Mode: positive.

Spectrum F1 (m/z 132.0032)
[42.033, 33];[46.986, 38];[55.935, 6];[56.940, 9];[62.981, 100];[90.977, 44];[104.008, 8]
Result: Reads as inorganic or metal-containing ion. Elutes at 2.2 min.

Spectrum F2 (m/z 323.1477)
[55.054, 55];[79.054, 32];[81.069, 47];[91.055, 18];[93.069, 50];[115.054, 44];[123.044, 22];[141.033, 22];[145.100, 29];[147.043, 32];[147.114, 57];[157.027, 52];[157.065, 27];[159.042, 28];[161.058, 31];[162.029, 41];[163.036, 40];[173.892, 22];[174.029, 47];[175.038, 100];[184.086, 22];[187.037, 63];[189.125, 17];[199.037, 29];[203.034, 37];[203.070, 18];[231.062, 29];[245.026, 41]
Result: Likely formula C17H22O6 ([M+H]+, ion C17H23O6+). A better scan would help confirm this. Elutes at 2.3 min.
Assigned peaks: 203.070: C12H11O3+; 175.038: C10H7O3+; 161.058: C10H9O2+; 159.042: C10H7O2+; 157.065: C11H9O+; 147.043: C9H7O2+; 145.100: C11H13+; 123.044: C7H7O2+; 115.054: C9H7+; 93.069: C7H9+; 91.055: C7H7+; 81.069: C6H9+; 79.054: C6H7+; 55.054: C4H7+

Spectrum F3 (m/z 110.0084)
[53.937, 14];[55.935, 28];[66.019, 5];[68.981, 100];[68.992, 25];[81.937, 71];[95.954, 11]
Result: Reads as inorganic or metal-containing ion. Elutes at 2.3 min.

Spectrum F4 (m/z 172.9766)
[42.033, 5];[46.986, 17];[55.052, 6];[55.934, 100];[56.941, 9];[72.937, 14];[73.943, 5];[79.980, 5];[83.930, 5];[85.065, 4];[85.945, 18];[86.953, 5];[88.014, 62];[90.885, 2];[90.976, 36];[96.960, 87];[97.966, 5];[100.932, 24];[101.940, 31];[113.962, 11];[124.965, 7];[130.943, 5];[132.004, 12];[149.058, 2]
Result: Reads as inorganic or metal-containing ion. Elutes at 2.3 min.

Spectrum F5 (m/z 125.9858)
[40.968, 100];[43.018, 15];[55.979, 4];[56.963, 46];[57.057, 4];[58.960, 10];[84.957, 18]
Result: Reads as inorganic or metal-containing ion. Elutes at 2.3 min.

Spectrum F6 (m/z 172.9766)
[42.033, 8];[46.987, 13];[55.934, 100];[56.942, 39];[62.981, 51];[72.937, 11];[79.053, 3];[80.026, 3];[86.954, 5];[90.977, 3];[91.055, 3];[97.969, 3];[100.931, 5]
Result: Reads as inorganic or metal-containing ion. Elutes at 2.3 min.

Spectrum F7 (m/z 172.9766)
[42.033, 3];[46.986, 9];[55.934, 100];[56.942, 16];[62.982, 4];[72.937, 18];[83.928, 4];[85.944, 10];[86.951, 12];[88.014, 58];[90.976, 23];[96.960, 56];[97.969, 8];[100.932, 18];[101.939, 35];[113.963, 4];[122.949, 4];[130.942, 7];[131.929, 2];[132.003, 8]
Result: Reads as inorganic or metal-containing ion. Elutes at 2.2 min.

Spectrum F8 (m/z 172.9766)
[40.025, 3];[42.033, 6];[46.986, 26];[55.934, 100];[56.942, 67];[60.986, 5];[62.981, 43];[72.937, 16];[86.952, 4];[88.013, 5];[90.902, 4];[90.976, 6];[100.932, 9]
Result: Reads as inorganic or metal-containing ion. Elutes at 2.2 min.

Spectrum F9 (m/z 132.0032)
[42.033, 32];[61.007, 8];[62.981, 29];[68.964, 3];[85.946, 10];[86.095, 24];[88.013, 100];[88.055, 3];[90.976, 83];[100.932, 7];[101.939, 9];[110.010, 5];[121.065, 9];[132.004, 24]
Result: Reads as inorganic or metal-containing ion. A better scan would help confirm this. Elutes at 2.2 min.

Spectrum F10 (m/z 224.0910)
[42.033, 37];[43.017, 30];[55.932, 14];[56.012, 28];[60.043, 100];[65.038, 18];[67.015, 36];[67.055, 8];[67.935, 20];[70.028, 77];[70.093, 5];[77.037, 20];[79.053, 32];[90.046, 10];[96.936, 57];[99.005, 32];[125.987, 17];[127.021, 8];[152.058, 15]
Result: Tentative composition C11H14NO4+. A better scan would help confirm this. Elutes at 2.3 min.
Assigned peaks: 79.053: C6H7+; 77.037: C6H5+; 70.028: C3H4NO+; 67.055: C5H7+; 65.038: C5H5+; 60.043: C2H6NO+; 56.012: C2H2NO+; 43.017: C2H3O+; 42.033: C2H4N+

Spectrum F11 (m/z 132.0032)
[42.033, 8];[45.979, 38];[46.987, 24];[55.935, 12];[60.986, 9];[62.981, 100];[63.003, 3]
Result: Reads as inorganic or metal-containing ion. Elutes at 2.3 min.

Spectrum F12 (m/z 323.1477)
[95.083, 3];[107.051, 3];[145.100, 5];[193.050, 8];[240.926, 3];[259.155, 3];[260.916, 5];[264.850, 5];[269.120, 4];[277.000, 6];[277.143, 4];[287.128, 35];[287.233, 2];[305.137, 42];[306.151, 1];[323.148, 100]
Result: Likely formula C17H22O6 ([M+H]+, ion C17H23O6+). Elutes at 2.3 min.
Assigned peaks: 323.148: precursor; 305.137: C17H21O5+; 287.128: C17H19O4+; 277.143: C16H21O4+; 193.050: C10H9O4+; 145.100: C11H13+

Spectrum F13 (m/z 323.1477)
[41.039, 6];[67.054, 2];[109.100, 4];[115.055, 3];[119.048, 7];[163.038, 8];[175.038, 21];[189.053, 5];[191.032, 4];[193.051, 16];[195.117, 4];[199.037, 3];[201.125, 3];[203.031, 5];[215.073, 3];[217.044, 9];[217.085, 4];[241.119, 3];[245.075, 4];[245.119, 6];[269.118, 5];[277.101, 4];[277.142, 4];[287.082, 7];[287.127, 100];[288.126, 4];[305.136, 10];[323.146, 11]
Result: Likely formula C17H22O6 ([M+H]+, ion C17H23O6+). Elutes at 2.3 min.
Assigned peaks: 323.146: precursor; 305.136: C17H21O5+; 287.127: C17H19O4+; 277.142: C16H21O4+; 269.118: C17H17O3+; 245.119: C15H17O3+; 195.117: C15H15+; 193.051: C10H9O4+; 191.032: C10H7O4+; 189.053: C11H9O3+; 175.038: C10H7O3+; 163.038: C9H7O3+; 119.048: C8H7O+; 109.100: C8H13+; 41.039: C3H5+

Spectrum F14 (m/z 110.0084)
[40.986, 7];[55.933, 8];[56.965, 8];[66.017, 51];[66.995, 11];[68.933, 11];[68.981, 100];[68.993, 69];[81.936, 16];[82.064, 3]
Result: Tentative composition CH4NO5+. Some main peaks are unassigned, so the spectrum may be mixed. Elutes at 2.3 min.

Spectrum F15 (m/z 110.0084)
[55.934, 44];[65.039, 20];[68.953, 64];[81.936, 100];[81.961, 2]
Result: Reads as inorganic or metal-containing ion. A better scan would help confirm this. Elutes at 2.3 min.

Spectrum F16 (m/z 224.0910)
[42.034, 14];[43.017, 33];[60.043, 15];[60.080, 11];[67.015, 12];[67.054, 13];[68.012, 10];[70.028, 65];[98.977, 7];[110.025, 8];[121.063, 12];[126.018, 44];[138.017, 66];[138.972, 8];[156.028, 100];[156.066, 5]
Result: Tentative composition C11H14NO4+. Elutes at 2.3 min.
Assigned peaks: 156.066: C7H10NO3+; 156.028: C6H6NO4+; 138.017: C6H4NO3+; 126.018: C5H4NO3+; 121.063: C8H9O+; 110.025: C5H4NO2+; 70.028: C3H4NO+; 68.012: C3H2NO+; 67.054: C5H7+; 60.080: C3H10N+; 60.043: C2H6NO+; 43.017: C2H3O+; 42.034: C2H4N+

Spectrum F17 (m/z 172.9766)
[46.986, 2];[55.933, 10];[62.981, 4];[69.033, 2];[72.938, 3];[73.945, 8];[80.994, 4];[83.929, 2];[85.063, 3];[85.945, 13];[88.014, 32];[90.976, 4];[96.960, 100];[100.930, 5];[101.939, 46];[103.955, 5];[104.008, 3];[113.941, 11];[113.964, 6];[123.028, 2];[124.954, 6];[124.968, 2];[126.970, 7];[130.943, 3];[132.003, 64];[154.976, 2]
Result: Reads as inorganic or metal-containing ion. Elutes at 2.3 min.

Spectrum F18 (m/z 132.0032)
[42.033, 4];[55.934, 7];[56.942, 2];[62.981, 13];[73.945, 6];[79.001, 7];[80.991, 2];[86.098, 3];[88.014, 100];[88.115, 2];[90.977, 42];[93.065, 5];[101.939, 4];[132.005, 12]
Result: Reads as inorganic or metal-containing ion. A better scan would help confirm this. Elutes at 2.3 min.

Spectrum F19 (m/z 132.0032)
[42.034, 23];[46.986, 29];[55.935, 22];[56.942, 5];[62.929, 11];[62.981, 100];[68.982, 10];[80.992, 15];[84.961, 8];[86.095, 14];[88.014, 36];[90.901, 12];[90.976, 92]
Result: Reads as inorganic or metal-containing ion. Elutes at 2.3 min.

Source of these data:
Organism: Penicillium atrosanguineum
MS platform: 6545 Q-TOF LC/MS
Genotype: wild type
Medium: MEA
Extract: methanol 1:1
Time: 11 days
Strain: 34669
Data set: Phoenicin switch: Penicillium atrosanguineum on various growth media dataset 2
